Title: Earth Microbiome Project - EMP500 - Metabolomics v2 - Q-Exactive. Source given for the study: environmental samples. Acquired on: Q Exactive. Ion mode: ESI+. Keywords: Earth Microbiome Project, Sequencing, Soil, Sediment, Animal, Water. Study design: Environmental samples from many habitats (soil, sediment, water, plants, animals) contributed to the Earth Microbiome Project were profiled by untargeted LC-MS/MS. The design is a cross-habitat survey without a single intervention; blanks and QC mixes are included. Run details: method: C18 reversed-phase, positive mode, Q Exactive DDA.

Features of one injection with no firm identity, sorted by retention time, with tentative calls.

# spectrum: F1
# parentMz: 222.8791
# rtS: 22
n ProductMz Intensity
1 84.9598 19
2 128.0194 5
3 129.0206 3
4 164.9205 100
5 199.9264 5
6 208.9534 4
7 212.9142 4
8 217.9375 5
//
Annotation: Likely inorganic or metal-containing ion. Confidence 0.80.

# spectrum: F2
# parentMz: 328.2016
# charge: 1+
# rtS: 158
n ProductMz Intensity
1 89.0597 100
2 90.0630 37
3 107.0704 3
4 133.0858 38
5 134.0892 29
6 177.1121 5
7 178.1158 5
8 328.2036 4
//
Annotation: Small ions: 133.0858 C6H13O3+, 89.0597 C4H9O2+.

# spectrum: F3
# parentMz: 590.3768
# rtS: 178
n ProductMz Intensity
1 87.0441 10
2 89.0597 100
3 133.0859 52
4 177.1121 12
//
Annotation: C26H56NO13+; most likely C26H52O13 as [M+NH4]+. No structure assigned. A better scan would help confirm this. Confidence 0.76.
Assigned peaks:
- 87.0441: C4H7O2+
- 89.0597: C4H9O2+
- 133.0859: C6H13O3+
- 177.1121: C8H17O4+
Structure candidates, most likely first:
- CC(C)(C)OC(=O)COCCOCCOCCOCCOCCOCCOCCOCCOCCOCCO as [M+NH4]+: 0.13
- NCCOCCOCCOCCOCCOCCOCCOCCOCCOCCOCCOCCOCCO as [M+H]+: 0.05
- CCOCCOCCOCCOCCOCCOCCOCCOCCOCCOCCOCCC(=O)OC as [M+NH4]+: 0.04
- OCCOCCOCCOCCOCCOCCNCCOCCOCCOCCOCCOCCOCCO as [M+H]+: 0.03
- C1COCCOCCOCCOCCOCCOCCOCCOCCOCCOCCOCCOCCO1 as [M+NH4]+: 0.03
- something else: 0.72

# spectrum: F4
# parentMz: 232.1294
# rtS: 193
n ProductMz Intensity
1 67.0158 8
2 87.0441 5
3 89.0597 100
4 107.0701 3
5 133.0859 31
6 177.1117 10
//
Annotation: Small ions: 133.0859 C6H13O3+, 89.0597 C4H9O2+.

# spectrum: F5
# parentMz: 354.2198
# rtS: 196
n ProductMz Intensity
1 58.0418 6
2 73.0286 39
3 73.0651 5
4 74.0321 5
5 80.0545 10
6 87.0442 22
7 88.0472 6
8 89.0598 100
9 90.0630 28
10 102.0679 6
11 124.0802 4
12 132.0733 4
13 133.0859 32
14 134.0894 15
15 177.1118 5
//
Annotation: Ion formula C16H33O8+; adduct and structure open. What was isolated is the M+1 isotope of that ion. Confidence 0.92.

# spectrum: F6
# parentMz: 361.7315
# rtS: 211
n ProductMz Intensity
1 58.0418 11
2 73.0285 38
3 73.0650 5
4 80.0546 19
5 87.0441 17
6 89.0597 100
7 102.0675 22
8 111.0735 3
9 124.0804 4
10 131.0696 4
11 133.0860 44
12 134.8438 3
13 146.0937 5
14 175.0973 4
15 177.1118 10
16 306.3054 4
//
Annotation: Small ions: 133.0860 C6H13O3+, 89.0597 C4H9O2+, 87.0441 C4H7O2+, 73.0650 C4H9O+, 73.0285 C3H5O2+.

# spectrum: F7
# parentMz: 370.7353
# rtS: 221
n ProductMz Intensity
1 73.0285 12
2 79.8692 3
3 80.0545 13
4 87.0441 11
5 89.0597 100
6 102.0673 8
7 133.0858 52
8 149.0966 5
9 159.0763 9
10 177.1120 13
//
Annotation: Small ions: 159.0763 C6H11N2O3+, 149.0966 C10H13O+, 133.0858 C6H13O3+, 89.0597 C4H9O2+, 87.0441 C4H7O2+, 73.0285 C3H5O2+.

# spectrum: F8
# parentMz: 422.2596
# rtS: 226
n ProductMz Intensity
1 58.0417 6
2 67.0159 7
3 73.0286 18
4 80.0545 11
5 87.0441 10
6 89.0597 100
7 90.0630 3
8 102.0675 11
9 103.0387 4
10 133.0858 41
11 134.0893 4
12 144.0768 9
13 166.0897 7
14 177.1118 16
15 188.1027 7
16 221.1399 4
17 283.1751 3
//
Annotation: Small ions: 144.0768 C5H10N3O2+, 133.0858 C6H13O3+, 89.0597 C4H9O2+, 87.0441 C4H7O2+, 73.0286 C3H5O2+.

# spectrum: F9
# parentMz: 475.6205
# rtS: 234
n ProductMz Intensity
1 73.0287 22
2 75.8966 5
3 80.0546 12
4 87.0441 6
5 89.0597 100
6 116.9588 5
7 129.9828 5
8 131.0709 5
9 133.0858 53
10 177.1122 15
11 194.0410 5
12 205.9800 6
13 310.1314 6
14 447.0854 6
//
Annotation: Small ions: 133.0858 C6H13O3+, 89.0597 C4H9O2+, 87.0441 C4H7O2+, 73.0287 C3H5O2+.

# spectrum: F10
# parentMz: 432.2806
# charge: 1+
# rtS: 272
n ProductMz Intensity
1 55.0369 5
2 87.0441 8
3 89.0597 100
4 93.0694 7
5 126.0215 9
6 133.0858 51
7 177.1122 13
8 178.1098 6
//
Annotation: [M+NH4]+ of C18H38O10, probably Nonaethylene glycol, OCCOCCOCCOCCOCCOCCOCCOCCOCCO. Confidence 0.85.
Assigned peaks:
- 87.0441: C4H7O2+
- 89.0597: C4H9O2+
- 93.0694: C7H9+
- 133.0858: C6H13O3+
- 177.1122: C8H17O4+
Structure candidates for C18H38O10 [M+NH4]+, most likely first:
- Nonaethylene glycol, OCCOCCOCCOCCOCCOCCOCCOCCOCCO: 0.85
- something else: 0.15

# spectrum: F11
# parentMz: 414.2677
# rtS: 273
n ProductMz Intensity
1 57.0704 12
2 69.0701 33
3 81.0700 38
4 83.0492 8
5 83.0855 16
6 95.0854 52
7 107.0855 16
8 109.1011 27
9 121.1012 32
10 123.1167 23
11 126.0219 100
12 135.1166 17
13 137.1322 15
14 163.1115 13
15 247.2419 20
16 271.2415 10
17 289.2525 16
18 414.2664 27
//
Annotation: Tentatively the lipid FA 20:3 amide of taurine (C22H39NO4S, [M+H]+). Confidence 0.63.
Assigned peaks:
- 57.0704: C4H9+
- 69.0701: C5H9+
- 81.0700: C6H9+
- 83.0492: C5H7O+
- 83.0855: C6H11+
- 95.0854: C7H11+
- 107.0855: C8H11+
- 109.1011: C8H13+
- 121.1012: C9H13+
- 123.1167: C9H15+
- 126.0219: C2H8NO3S+
- 135.1166: C10H15+
- 137.1322: C10H17+
- 163.1115: C11H15O+
- 247.2419: C18H31+
- 271.2415: C20H31+
- 289.2525: C20H33O+
- 414.2664: precursor

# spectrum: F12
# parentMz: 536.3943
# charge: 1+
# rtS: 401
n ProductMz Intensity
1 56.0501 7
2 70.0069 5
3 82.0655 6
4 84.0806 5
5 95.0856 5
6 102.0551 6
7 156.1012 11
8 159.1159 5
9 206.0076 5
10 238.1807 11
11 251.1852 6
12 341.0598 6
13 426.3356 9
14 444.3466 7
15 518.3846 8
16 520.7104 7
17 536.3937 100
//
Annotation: Ion formula probably C31H54NO6+. Confidence 0.66.
Assigned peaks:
- 56.0501: C3H6N+
- 82.0655: C5H8N+
- 84.0806: C5H10N+
- 95.0856: C7H11+
- 102.0551: C4H8NO2+
- 156.1012: C8H14NO2+
- 159.1159: C12H15+
- 238.1807: C14H24NO2+
- 251.1852: C12H27O5+
- 426.3356: C28H44NO2+
- 444.3466: C28H46NO3+ loss of C3H8O3
- 518.3846: C31H52NO5+ loss of H2O
- 536.3937: precursor
